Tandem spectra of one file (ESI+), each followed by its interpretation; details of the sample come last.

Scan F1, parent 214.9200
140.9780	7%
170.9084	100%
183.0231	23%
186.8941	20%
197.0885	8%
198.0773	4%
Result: Reads as inorganic or metal-containing ion. This scan alone may not settle the call. tR 100 s.

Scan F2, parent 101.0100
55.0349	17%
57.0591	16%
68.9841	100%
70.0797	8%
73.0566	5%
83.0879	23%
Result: Reads as inorganic or metal-containing ion. This scan alone may not settle the call. tR 101 s.

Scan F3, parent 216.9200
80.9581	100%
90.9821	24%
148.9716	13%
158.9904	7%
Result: Reads as inorganic or metal-containing ion. tR 106 s.

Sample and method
Sample origin: Homo sapiens
Mass spectrometer: LTQ Orbitrap Velos (Thermo Scientific)
Preparation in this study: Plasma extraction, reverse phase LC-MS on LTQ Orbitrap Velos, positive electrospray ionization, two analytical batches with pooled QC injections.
Run details: material: maternal plasma
Dataset: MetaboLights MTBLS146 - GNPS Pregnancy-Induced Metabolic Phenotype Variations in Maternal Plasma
Keywords: Homo sapiens
Repository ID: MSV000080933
